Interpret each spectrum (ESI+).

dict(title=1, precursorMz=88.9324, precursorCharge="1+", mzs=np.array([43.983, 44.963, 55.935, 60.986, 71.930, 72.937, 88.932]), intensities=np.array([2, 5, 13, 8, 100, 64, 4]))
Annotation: Reads as inorganic or metal-containing ion.

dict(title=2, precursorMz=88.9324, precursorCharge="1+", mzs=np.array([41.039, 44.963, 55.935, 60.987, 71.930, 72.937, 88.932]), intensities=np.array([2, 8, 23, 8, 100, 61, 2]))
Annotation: Reads as inorganic or metal-containing ion.

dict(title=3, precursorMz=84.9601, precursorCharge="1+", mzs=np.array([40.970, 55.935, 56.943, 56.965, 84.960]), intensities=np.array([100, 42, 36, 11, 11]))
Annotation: Reads as inorganic or metal-containing ion.

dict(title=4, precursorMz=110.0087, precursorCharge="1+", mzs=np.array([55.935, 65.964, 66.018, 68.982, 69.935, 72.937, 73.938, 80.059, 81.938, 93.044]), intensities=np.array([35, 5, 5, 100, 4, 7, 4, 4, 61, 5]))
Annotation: Reads as inorganic or metal-containing ion.

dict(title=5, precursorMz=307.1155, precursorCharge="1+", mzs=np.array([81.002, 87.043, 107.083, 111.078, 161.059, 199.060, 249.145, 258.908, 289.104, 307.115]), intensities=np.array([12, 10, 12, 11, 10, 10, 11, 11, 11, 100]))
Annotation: Best ion formula, uncertain: C14H20NaO6+.

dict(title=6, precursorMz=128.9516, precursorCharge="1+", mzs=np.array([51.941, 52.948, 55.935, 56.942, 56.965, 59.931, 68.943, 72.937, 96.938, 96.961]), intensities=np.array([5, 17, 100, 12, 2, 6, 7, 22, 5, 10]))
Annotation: Reads as inorganic or metal-containing ion.

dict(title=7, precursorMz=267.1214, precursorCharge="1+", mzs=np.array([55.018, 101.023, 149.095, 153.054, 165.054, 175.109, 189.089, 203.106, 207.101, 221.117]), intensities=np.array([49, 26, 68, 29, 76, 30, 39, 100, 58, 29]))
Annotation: Best ion formula, uncertain: C14H19O5+.
Peak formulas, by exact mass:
  221.117 = C13H17O3+ (loss of CH2O2)
  207.101 = C12H15O3+ (loss of C2H4O2)
  203.106 = C13H15O2+ (loss of CH2O2 + H2O)
  165.054 = C9H9O3+
  153.054 = C8H9O3+
  101.023 = C4H5O3+
  55.018 = C3H3O+

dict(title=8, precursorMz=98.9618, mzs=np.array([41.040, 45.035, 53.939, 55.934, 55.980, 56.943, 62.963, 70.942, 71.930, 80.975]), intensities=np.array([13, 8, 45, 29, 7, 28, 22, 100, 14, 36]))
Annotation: Reads as inorganic or metal-containing ion.

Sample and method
Sample origin: Homo sapiens
Mass spectrometer: 6545 Q-TOF LC/MS
This injection: dose: 15 uL injection
Data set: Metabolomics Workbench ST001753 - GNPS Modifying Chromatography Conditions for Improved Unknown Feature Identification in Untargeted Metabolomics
Tags: GNPS
